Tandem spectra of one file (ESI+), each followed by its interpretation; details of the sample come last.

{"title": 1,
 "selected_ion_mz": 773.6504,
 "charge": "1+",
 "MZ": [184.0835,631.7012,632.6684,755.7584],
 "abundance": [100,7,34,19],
 "annotation": ["C8H12N2O3+•","","C43H86NO+ loss of CH4NO5P",""]}
ID: Likely formula C44H89N2O6P ([M+H]+, ion C44H90N2O6P+). This scan alone may not settle the call. Confidence 0.86. Retention 1351 s.

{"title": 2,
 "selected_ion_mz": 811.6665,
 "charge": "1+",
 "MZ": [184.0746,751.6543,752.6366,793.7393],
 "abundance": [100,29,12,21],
 "annotation": ["C12H10NO+","","",""]}
ID: A weak lead: SM 42:3;O2, C47H91N2O6P, [M+H]+. Confidence 0.68. Retention 1352 s.

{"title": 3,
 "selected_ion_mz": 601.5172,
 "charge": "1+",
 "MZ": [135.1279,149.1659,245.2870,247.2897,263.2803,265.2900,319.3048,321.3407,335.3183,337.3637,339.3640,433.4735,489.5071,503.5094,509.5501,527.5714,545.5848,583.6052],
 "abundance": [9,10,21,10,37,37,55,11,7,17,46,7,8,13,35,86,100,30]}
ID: Ion formula probably C39H69O4+. Retention 1353 s.

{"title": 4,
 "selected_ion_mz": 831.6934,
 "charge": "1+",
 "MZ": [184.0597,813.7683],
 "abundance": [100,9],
 "annotation": ["C8H10NO4+",""]}
ID: Likely formula C47H95N2O7P ([M+H]+, ion C47H96N2O7P+). This scan alone may not settle the call. Confidence 0.79. Retention 1355 s.

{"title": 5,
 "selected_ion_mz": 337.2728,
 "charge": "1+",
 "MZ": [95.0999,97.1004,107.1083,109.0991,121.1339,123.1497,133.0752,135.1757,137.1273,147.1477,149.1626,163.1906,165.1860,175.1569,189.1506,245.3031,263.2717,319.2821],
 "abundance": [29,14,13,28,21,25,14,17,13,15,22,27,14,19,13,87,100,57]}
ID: Composition C21H37O3+; not identified further. Much of the strong signal is not assigned to this ion. Retention 1356 s.

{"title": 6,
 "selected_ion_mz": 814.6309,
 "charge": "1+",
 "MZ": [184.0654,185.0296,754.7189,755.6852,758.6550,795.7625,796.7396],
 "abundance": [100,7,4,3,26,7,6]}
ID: Ion formula probably C46H89NO8P+. Retention 1358 s.

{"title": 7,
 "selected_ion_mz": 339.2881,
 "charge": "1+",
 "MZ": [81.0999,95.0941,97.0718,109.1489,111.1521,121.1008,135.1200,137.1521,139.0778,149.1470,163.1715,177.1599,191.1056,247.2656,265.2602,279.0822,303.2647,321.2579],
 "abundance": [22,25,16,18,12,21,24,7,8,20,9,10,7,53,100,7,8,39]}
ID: Composition C21H39O3+; not identified further. This scan alone may not settle the call. Retention 1358 s.

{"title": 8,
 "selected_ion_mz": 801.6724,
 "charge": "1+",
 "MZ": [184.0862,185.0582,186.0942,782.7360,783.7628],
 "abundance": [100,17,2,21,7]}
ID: A weak lead: SM 41:2;O2, C46H91N2O6P, [M+H]+. What was isolated is the M+2 isotope of that ion. Confidence 0.67. Retention 1360 s.

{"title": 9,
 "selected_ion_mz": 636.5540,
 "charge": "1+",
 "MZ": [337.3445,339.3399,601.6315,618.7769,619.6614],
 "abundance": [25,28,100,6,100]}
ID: Composition C39H74NO5+; not identified further. This scan alone may not settle the call. Much of the strong signal is not assigned to this ion. Retention 1360 s.

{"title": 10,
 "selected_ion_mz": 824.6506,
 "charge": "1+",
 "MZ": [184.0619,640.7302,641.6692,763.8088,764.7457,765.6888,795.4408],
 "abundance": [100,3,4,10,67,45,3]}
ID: Ion formula probably C48H91NO7P+. This scan alone may not settle the call. Retention 1360 s.

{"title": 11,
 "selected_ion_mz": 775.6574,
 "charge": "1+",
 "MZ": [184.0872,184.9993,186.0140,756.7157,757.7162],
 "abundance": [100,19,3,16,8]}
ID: A weak lead: PE-Cer 42:1;O2, C44H89N2O6P, [M+H]+. What was isolated is the M+2 isotope of that ion. Confidence 0.60. Retention 1363 s.

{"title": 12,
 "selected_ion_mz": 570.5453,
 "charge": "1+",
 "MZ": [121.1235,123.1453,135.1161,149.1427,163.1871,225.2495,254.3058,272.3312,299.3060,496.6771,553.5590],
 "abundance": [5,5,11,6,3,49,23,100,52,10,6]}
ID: Ion formula probably C35H72NO4+. This scan alone may not settle the call. Retention 1365 s.

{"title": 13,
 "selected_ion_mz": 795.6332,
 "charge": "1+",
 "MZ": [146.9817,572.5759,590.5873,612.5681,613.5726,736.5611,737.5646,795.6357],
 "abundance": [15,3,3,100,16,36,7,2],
 "annotation": ["C2H5NaO4P+","","","","","C41H80NNaO6P+ loss of C3H9N","","precursor"]}
ID: Likely formula C44H89N2O6P ([M+Na]+, ion C44H89N2NaO6P+). Class: Sphingolipids. Confidence 0.78. Retention 1365 s.

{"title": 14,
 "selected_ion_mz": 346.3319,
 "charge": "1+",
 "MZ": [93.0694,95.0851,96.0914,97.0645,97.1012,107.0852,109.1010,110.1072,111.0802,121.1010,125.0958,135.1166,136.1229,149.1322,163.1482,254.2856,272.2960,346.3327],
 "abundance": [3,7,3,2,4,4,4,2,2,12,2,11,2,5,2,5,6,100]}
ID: By mass alone: 135.1166 C10H15+, 125.0958 C8H13O+, 121.1010 C9H13+, 111.0802 C7H11O+, 109.1010 C8H13+, 107.0852 C8H11+, 97.1012 C7H13+, 97.0645 C6H9O+, 95.0851 C7H11+, 93.0694 C7H9+. Retention 1365 s.

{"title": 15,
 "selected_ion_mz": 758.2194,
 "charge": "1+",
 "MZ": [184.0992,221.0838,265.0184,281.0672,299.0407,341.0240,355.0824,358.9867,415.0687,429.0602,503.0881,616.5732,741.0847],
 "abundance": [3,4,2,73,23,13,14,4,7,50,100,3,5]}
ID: Reads as siloxane background ion. This scan alone may not settle the call. Confidence 0.93. Retention 1367 s.

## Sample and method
Mass spectrometer: LTQ Velos ETD
Sample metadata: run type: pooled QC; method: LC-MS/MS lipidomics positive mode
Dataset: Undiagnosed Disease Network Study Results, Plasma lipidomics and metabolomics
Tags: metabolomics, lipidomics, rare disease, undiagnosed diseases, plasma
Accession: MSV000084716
